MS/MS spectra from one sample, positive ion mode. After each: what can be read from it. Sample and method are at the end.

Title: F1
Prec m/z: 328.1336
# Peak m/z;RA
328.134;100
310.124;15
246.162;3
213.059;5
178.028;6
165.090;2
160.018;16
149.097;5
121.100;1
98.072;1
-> Precursor loses H2O to 310.124. Candidate ion formulas, none certain: C14H22N3O4S+ (score 0.34, explains 95%). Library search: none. RT 14.9 min.

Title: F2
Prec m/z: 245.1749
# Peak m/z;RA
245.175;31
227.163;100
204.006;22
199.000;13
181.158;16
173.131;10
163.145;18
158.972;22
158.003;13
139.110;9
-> The ion is C13H25O4+. This ion alone may not settle the call. RT 17.3 min.

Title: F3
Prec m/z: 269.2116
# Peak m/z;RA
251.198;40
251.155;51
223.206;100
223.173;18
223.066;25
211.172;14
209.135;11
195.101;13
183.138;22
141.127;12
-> Likely formula C16H28O3 ([M+H]+, ion C16H29O3+). RT 20.7 min.

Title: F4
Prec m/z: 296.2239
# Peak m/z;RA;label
296.224;80;C17H30NO3+ (precursor)
279.239;13;
278.239;8;
240.083;11;
223.132;36;
184.018;20;
167.071;100;C9H11O3+
166.009;8;
149.059;40;C9H9O2+
149.022;24;
-> Ion formula probably C17H30NO3+. Confidence 0.78. RT 20.1 min.

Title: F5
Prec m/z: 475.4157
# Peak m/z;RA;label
439.806;15;
205.122;7;C13H17O2+
167.069;21;
163.111;16;C11H15O+
149.059;100;C9H9O2+
107.050;42;C7H7O+
-> Tentatively octadecyl 3-(3-tert-butyl-4-hydroxyphenyl)propanoate, CCCCCCCCCCCCCCCCCCOC(=O)CCc1ccc(O)c(C(C)(C)C)c1 or a related isomer (C31H54O3, [M+H]+). Class: Fatty Acyls. Confidence 0.52. RT 28.3 min.
Possible structures for C31H54O3 [M+H]+ (probability): octadecyl 3-(3-tert-butyl-4-hydroxyphenyl)propanoate, CCCCCCCCCCCCCCCCCCOC(=O)CCc1ccc(O)c(C(C)(C)C)c1 (0.43); tetradecyl 3-(3,5-ditert-butyl-4-hydroxyphenyl)propanoate, CCCCCCCCCCCCCCOC(=O)CCc1cc(C(C)(C)C)c(O)c(C(C)(C)C)c1 (0.04); none of these (0.53)

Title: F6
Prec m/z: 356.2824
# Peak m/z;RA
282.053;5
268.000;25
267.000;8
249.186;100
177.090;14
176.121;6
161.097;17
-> Ion formula probably C20H38NO4+. A better scan would help confirm this. Much of the strong signal is not assigned to this ion. RT 25.0 min.

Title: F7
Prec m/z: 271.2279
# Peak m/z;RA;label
253.217;64;C16H29O2+ (H2O lost)
253.153;7;
235.203;8;
229.216;100;C14H29O2+ (C2H2O lost)
225.222;9;C15H29O+ (CH2O2 lost)
217.200;12;
213.222;11;C14H29O+ (C2H2O2 lost)
159.139;8;C9H19O2+
71.087;7;C5H11+
57.073;6;
-> Likely formula C16H30O3 ([M+H]+, ion C16H31O3+). Confidence 0.83. RT 20.7 min.

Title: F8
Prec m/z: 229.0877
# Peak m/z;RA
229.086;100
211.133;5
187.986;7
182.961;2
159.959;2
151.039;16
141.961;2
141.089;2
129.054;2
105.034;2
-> No formula scored well. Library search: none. RT 20.3 min.

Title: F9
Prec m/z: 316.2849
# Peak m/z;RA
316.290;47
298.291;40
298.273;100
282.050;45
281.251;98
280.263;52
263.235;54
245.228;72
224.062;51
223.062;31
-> The ion is C18H38NO3+. RT 18.6 min.

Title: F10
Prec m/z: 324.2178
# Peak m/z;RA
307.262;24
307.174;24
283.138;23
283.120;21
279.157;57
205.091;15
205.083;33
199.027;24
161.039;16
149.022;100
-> Ion formula probably C18H30NO4+. RT 22.0 min.

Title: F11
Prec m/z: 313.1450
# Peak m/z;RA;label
272.270;7;
257.250;5;
255.266;4;
225.042;6;
223.067;20;
205.087;12;C12H13O3+
149.023;100;C8H5O3+
91.055;66;C7H7+
-> [M+H]+ of C19H20O4; probably Benzyl butyl phthalate, CCCCOC(=O)c1ccccc1C(=O)OCc1ccccc1 or a near isomer. A better scan would help confirm this. Confidence 0.84. RT 22.2 min.
Possible structures for C19H20O4 [M+H]+ (probability): Benzyl butyl phthalate, CCCCOC(=O)c1ccccc1C(=O)OCc1ccccc1 (0.84); none of these (0.16)

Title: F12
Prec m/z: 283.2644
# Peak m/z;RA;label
283.266;100;C18H35O2+ (precursor)
267.012;16;
265.254;90;C18H33O+ (H2O lost)
247.245;82;C18H31+ (2 H2O lost)
167.145;17;C11H19O+
163.147;16;
153.128;17;C10H17O+
149.131;15;
139.113;14;C9H15O+
135.115;20;
-> The ion is C18H35O2+. Class: Fatty Acyls. A better scan would help confirm this. Confidence 0.98. RT 24.4 min.

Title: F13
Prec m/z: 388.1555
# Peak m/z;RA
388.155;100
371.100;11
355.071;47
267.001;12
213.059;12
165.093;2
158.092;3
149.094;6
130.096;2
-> Likely siloxane background ion. Confidence 0.95. RT 14.8 min.

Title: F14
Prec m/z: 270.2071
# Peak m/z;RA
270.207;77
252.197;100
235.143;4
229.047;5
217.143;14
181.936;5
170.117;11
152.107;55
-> Precursor loses H2O to 252.197. Candidate ion formulas, none certain: C15H28NO3+ (score 0.93, explains 39%). If right, neutral C15H27NO3, [M+H]+. Under C15H28NO3+: main product ions: 252.197 C15H26NO2+, 152.107 C9H14NO+. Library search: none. RT 16.3 min.

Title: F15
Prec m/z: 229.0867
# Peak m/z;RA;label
229.086;100;C14H13O3+ (precursor)
211.132;4;
187.987;7;
182.967;2;
155.105;2;
151.038;2;
141.956;3;
141.092;2;
135.044;32;C8H7O2+ (C6H6O lost)
107.049;2;C7H7O+
-> Likely formula C14H12O3 ([M+H]+, ion C14H13O3+). Confidence 0.87. RT 15.2 min.

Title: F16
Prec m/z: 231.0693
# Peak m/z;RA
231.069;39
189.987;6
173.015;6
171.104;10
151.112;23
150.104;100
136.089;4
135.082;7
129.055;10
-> Precursor loses SO3 to 151.112. Candidate ion formulas, none certain: C10H15O4S+ (score 0.72, explains 62%). If right, neutral C10H14O4S, [M+H]+. Under C10H15O4S+: main product ions: 171.104 C9H15O3+, 151.112 C10H15O+, 135.082 C9H11O+, 129.055 C6H9O3+. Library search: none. RT 16.1 min.

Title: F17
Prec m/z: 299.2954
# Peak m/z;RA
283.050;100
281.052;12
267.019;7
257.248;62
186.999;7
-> The ion is C19H39O2+. Much of the strong signal is not assigned to this ion. RT 26.9 min.

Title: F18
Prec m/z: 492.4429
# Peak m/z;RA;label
419.362;26;
419.343;9;
205.124;8;C13H17O2+
167.069;42;
163.111;15;C11H15O+
149.059;100;C9H9O2+
107.050;24;C7H7O+
-> Tentatively octadecyl 3-(3-tert-butyl-4-hydroxyphenyl)propanoate, CCCCCCCCCCCCCCCCCCOC(=O)CCc1ccc(O)c(C(C)(C)C)c1 or a related isomer (C31H54O3, [M+NH4]+). Class: Fatty Acyls. Confidence 0.67. RT 28.3 min.
Possible structures for C31H54O3 [M+NH4]+ (probability): octadecyl 3-(3-tert-butyl-4-hydroxyphenyl)propanoate, CCCCCCCCCCCCCCCCCCOC(=O)CCc1ccc(O)c(C(C)(C)C)c1 (0.67); tetradecyl 3-(3,5-ditert-butyl-4-hydroxyphenyl)propanoate, CCCCCCCCCCCCCCOC(=O)CCc1cc(C(C)(C)C)c(O)c(C(C)(C)C)c1 (0.04); none of these (0.29)

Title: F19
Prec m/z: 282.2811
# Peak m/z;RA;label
282.281;100;C18H36NO+ (precursor)
266.021;6;
265.255;19;C18H33O+ (NH3 lost)
247.241;16;C18H31+ (H2O + NH3 lost)
223.214;3;
163.149;3;
152.033;2;
151.031;2;
135.113;2;
128.106;2;C7H14NO+
-> Likely formula C18H35NO ([M+H]+, ion C18H36NO+). Confidence 0.81. RT 23.3 min.

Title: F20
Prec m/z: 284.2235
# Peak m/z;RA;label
249.186;100;C16H25O2+ (H2O + NH3 lost)
177.127;13;
176.118;7;
161.095;18;
-> Likely formula C16H26O3 ([M+NH4]+, ion C16H30NO3+). Confidence 0.82. RT 20.5 min.

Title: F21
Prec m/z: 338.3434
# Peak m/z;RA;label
338.343;100;C22H44NO+ (precursor)
321.318;28;C22H41O+ (NH3 lost)
303.305;18;C22H39+ (H2O + NH3 lost)
281.051;17;
268.263;4;C17H34NO+ (C5H10 lost)
240.234;3;C15H30NO+ (C7H14 lost)
239.162;10;
163.145;3;
95.083;3;
60.056;5;
-> A weak lead: FA 22:1 amide, C22H43NO, [M+H]+. Confidence 0.58. RT 25.5 min.

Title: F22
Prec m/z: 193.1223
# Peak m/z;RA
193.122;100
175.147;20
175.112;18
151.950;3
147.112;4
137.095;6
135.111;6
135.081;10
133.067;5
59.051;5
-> The ion is C12H17O2+. A better scan would help confirm this. RT 20.5 min.

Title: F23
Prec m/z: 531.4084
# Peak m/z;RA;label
531.405;61;C30H59O5S+ (precursor)
345.207;100;
291.201;61;C15H31O3S+
273.189;32;
255.179;18;C15H27OS+
123.013;27;
105.000;78;C3H5O2S+
99.122;16;
97.099;14;
85.103;14;C6H13+
-> Likely formula C30H58O5S ([M+H]+, ion C30H59O5S+). Class: Carboxylic acids and derivatives. Confidence 0.92. RT 27.6 min.
Possible structures for C30H58O5S [M+H]+ (probability): CCCCCCCCCCCCOC(=O)CCSCCC(=O)OCCCCCCCCCCCCO (in silico) (0.14); Didodecyl 3,3'-sulphinylbispropionate, CCCCCCCCCCCCOC(=O)CC[S+]([O-])CCC(=O)OCCCCCCCCCCCC (0.13); CCCCCCCCCCCCOC(=O)CCSCCC(=O)OCCCCCCC(O)CCCCC (0.08); none of these (0.65)

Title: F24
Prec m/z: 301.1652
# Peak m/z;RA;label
285.047;14;
283.053;10;
113.060;100;C6H9O2+
55.020;7;
-> Ion formula probably C15H25O6+. Confidence 0.58. RT 18.7 min.
Possible structures for C15H24O6 [M+H]+ (probability): 2-[2-(2-prop-2-enoyloxypropoxy)propoxy]propyl prop-2-enoate, C=CC(=O)OCC(C)OCC(C)OCC(C)OC(=O)C=C (0.38); C=CC(=O)OC(C)COCC(C)OCC(C)OC(=O)C=C (0.07); none of these (0.55)

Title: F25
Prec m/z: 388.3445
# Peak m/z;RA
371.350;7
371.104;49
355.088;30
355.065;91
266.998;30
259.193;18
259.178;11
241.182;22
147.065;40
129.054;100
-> Ion formula probably C22H46NO4+. A better scan would help confirm this. Much of the strong signal is not assigned to this ion. RT 26.1 min.

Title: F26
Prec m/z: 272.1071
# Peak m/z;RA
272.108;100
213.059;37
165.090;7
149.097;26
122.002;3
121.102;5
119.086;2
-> Candidate ion formulas, none certain: C11H18N3O3S+ (score 0.62, explains 90%). If right, neutral C11H17N3O3S, [M+H]+. Under C11H18N3O3S+: main product ions: 213.059 C10H13O3S+, 149.097 C10H13O+, 121.102 C9H13+, 119.086 C9H11+. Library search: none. RT 14.7 min.

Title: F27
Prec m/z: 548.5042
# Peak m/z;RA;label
475.413;14;
419.354;100;C27H47O3+
205.124;14;C13H17O2+
167.070;60;C9H11O3+
163.111;19;
149.059;96;C9H9O2+
107.049;20;C7H7O+
-> [M+NH4]+ of C35H62O3; probably Irganox 1076, CCCCCCCCCCCCCCCCCCOC(=O)CCc1cc(C(C)(C)C)c(O)c(C(C)(C)C)c1 or a near isomer. Class: Fatty Acyls. Confidence 0.73. RT 29.3 min.
Possible structures for C35H62O3 [M+NH4]+ (probability): Irganox 1076, CCCCCCCCCCCCCCCCCCOC(=O)CCc1cc(C(C)(C)C)c(O)c(C(C)(C)C)c1 (0.73); octadecyl 3-(2,3-ditert-butyl-4-hydroxyphenyl)propanoate, CCCCCCCCCCCCCCCCCCOC(=O)CCc1ccc(O)c(C(C)(C)C)c1C(C)(C)C (0.05); none of these (0.22)

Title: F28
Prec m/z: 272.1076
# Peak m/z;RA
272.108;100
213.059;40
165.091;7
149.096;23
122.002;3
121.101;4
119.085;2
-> Candidate ion formulas, none certain: C11H18N3O3S+ (score 0.50, explains 100%); C16H15FNO2+ (score 0.10, explains 82%). If right, neutral C11H17N3O3S, [M+H]+. Under C11H18N3O3S+: peaks explained: 213.059 C10H13O3S+, 149.096 C10H13O+, 121.101 C9H13+, 119.085 C9H11+. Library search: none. RT 14.7 min.

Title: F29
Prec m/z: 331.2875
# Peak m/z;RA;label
313.273;100;C19H37O3+ (H2O lost)
313.037;21;
285.279;8;C18H37O2+ (CH2O2 lost)
285.157;9;
239.239;33;C16H31O+ (C3H8O3 lost)
201.186;12;C12H25O2+
176.984;12;
113.060;24;C6H9O2+
98.986;15;
85.102;9;C6H13+
-> Likely formula C19H38O4 ([M+H]+, ion C19H39O4+). Confidence 0.90. RT 23.2 min.

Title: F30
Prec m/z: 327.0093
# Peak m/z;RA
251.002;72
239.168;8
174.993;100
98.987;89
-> Ion formula probably C9H19Cl3O4P+. RT 18.9 min.

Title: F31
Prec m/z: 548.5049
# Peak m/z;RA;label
475.413;22;C31H55O3+ (C4H11N lost)
419.356;85;C27H47O3+
219.179;7;
205.121;14;
167.071;57;C9H11O3+
163.110;8;
149.060;100;C9H9O2+
107.050;17;C7H7O+
-> [M+NH4]+ of C35H62O3; probably Irganox 1076, CCCCCCCCCCCCCCCCCCOC(=O)CCc1cc(C(C)(C)C)c(O)c(C(C)(C)C)c1 or a near isomer. Class: Fatty Acyls. Confidence 0.76. RT 29.3 min.
Possible structures for C35H62O3 [M+NH4]+ (probability): Irganox 1076, CCCCCCCCCCCCCCCCCCOC(=O)CCc1cc(C(C)(C)C)c(O)c(C(C)(C)C)c1 (0.76); octadecyl 3-(2,3-ditert-butyl-4-hydroxyphenyl)propanoate, CCCCCCCCCCCCCCCCCCOC(=O)CCc1ccc(O)c(C(C)(C)C)c1C(C)(C)C (0.03); none of these (0.21)

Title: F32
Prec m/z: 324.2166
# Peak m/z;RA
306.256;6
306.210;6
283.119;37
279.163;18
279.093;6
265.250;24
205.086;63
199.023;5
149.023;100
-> The ion is C18H30NO4+. A better scan would help confirm this. RT 22.0 min.

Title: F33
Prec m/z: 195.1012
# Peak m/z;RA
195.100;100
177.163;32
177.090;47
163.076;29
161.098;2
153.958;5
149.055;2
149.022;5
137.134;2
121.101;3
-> Precursor loses H2O to 177.090, CH4O to 163.076. No formula scored well. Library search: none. RT 21.3 min.

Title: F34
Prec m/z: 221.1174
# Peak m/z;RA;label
221.118;27;C13H17O3+ (precursor)
206.161;8;
203.144;9;
203.107;24;C13H15O2+ (H2O lost)
193.160;51;
175.147;17;
165.092;26;C10H13O2+ (C3H4O lost)
161.096;100;C11H13O+ (C2H4O2 lost)
153.091;10;C9H13O2+ (C4H4O lost)
137.096;11;C9H13O+ (C4H4O2 lost)
-> Likely formula C13H16O3 ([M+H]+, ion C13H17O3+). Confidence 0.75. RT 18.0 min.

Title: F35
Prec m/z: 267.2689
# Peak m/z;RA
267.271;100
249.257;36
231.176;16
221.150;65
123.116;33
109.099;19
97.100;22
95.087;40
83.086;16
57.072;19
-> The ion is C18H35O+. RT 25.2 min.

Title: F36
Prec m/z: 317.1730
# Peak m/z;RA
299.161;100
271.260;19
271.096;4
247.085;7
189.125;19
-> Precursor loses H2O to 299.161. Candidate ion formulas, none certain: C14H25N2O6+ (score 0.46, explains 36%). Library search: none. RT 18.0 min.

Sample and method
MS platform: TripleTOF 5600
Study design: Aspergillus sydowii was grown at optimal (1 M) and saturated (5.13 M) NaCl to study the metabolome under hypersaline stress. Culture supernatants were compared with their matching salt media controls without the fungus.
Run type: blank
Method: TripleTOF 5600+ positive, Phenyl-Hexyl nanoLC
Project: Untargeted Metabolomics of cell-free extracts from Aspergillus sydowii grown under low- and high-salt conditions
